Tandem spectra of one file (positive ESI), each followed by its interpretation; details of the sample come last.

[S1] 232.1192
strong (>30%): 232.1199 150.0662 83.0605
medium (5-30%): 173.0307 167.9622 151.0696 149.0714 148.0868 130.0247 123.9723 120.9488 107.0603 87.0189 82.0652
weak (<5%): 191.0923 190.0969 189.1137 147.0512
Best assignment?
Ion C11H14N5O+, likely [M+H]+ of C11H13N5O; structure open. (p = 0.84). Eluted at 353 s.
Assigned peaks: m/z 232.1199 C11H14N5O+ (precursor); m/z 191.0923 C9H11N4O+ loss of C2H3N; m/z 190.0969 C10H12N3O+ loss of CH2N2; m/z 189.1137 C10H13N4+ loss of HNCO; m/z 150.0662 C7H8N3O+ loss of C4H6N2; m/z 149.0714 C8H9N2O+ loss of C3H5N3; m/z 148.0868 C8H10N3+ loss of C3H4N2O; m/z 107.0603 C6H7N2+ loss of C5H7N3O; m/z 83.0605 C4H7N2+ loss of C7H7N3O; m/z 82.0652 C5H8N+ loss of C6H6N4O

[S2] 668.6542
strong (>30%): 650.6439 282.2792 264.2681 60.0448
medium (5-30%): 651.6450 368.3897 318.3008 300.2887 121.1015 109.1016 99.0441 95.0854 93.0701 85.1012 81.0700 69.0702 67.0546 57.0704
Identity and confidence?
A weak lead: Cer 42:0;O3, C42H85NO4, [M+H]+. This scan alone may not settle the call. (p = 0.67). Eluted at 350 s.
Assigned peaks: m/z 650.6439 C42H84NO3+ loss of H2O; m/z 368.3897 C24H50NO+; m/z 318.3008 C18H40NO3+; m/z 300.2887 C18H38NO2+; m/z 282.2792 C18H36NO+; m/z 264.2681 C18H34N+; m/z 121.1015 C9H13+; m/z 109.1016 C8H13+; m/z 99.0441 C5H7O2+; m/z 95.0854 C7H11+; m/z 93.0701 C7H9+; m/z 85.1012 C6H13+; m/z 81.0700 C6H9+; m/z 69.0702 C5H9+; m/z 67.0546 C5H7+; m/z 60.0448 C2H6NO+; m/z 57.0704 C4H9+

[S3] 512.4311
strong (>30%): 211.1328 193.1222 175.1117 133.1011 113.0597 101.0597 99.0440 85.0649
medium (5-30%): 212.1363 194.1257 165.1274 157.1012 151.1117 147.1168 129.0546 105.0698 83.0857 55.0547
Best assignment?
Ion C30H58NO5+, likely [M+NH4]+ of C30H54O5; structure open. (p = 0.77). Eluted at 354 s.
Assigned peaks: m/z 211.1328 C12H19O3+; m/z 193.1222 C12H17O2+; m/z 175.1117 C12H15O+; m/z 165.1274 C11H17O+; m/z 157.1012 C12H13+; m/z 151.1117 C10H15O+; m/z 147.1168 C11H15+; m/z 133.1011 C10H13+; m/z 129.0546 C6H9O3+; m/z 113.0597 C6H9O2+; m/z 105.0698 C8H9+; m/z 101.0597 C5H9O2+; m/z 99.0440 C5H7O2+; m/z 85.0649 C5H9O+; m/z 83.0857 C6H11+; m/z 55.0547 C4H7+

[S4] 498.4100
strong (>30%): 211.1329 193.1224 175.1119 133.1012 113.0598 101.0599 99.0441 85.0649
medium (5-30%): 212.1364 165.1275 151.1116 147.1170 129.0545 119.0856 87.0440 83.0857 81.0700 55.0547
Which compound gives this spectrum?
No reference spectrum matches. No formula scored well. By mass alone: 147.1170 C11H15+, 133.1012 C10H13+, 119.0856 C9H11+, 87.0440 C4H7O2+, 83.0857 C6H11+, 81.0700 C6H9+, 55.0547 C4H7+. Eluted at 347 s.

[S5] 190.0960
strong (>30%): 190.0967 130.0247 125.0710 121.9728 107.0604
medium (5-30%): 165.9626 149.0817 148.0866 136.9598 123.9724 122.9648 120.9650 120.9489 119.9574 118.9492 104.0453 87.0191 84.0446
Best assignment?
Ion C10H12N3O+, likely [M+H]+ of C10H11N3O; structure open. Much of the strong signal is not assigned to this ion. Eluted at 350 s.

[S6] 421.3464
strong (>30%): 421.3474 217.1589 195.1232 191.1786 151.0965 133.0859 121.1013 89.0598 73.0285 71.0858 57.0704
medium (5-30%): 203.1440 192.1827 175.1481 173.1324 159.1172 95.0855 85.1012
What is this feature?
Composition C30H45O+; not identified further. This scan alone may not settle the call. (p = 0.90). Eluted at 351 s.
Assigned peaks: m/z 421.3474 C30H45O+ (precursor); m/z 217.1589 C15H21O+; m/z 203.1440 C14H19O+; m/z 191.1786 C14H23+; m/z 175.1481 C13H19+; m/z 173.1324 C13H17+; m/z 159.1172 C12H15+; m/z 121.1013 C9H13+; m/z 95.0855 C7H11+; m/z 85.1012 C6H13+; m/z 71.0858 C5H11+; m/z 57.0704 C4H9+

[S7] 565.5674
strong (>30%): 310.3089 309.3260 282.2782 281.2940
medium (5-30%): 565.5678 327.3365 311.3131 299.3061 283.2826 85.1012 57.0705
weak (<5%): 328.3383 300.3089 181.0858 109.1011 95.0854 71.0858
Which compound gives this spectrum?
Likely N-[2-(hexadecanoylamino)ethyl]octadecanamide, CCCCCCCCCCCCCCCCCC(=O)NCCNC(=O)CCCCCCCCCCCCCCC or a close isomer (C36H72N2O2, [M+H]+). Likely class: Fatty Acyls. (p = 0.73). Eluted at 348 s.
Assigned peaks: m/z 565.5678 C36H73N2O2+ (precursor); m/z 327.3365 C20H43N2O+; m/z 310.3089 C20H40NO+; m/z 309.3260 C20H41N2+; m/z 299.3061 C18H39N2O+; m/z 282.2782 C18H36NO+; m/z 281.2940 C18H37N2+; m/z 85.1012 C6H13+; m/z 71.0858 C5H11+; m/z 57.0705 C4H9+
Possible structures for C36H72N2O2 [M+H]+ (probability): N-[2-(hexadecanoylamino)ethyl]octadecanamide, CCCCCCCCCCCCCCCCCC(=O)NCCNC(=O)CCCCCCCCCCCCCCC (0.73); other (0.27)

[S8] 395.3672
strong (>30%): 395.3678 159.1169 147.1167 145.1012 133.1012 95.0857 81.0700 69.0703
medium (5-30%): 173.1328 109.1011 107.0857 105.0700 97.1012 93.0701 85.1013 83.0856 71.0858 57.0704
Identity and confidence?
Ion C29H47+, likely [M+H-2H2O]+ of C29H50O2; structure open. Likely class: Steroids and steroid derivatives. (p = 0.86). Eluted at 348 s.
Assigned peaks: m/z 395.3678 C29H47+ (precursor); m/z 173.1328 C13H17+; m/z 159.1169 C12H15+; m/z 147.1167 C11H15+; m/z 145.1012 C11H13+; m/z 133.1012 C10H13+; m/z 109.1011 C8H13+; m/z 107.0857 C8H11+; m/z 105.0700 C8H9+; m/z 97.1012 C7H13+; m/z 95.0857 C7H11+; m/z 93.0701 C7H9+; m/z 85.1013 C6H13+; m/z 83.0856 C6H11+; m/z 81.0700 C6H9+; m/z 71.0858 C5H11+; m/z 69.0703 C5H9+; m/z 57.0704 C4H9+

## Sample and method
Organism: Homo sapiens
Instrument: Q Exactive
This injection: extract: ethanol-water (9:1); material: oral cavity swab; method: C18 reverse phase, positive ESI, Q Exactive; time: day 4
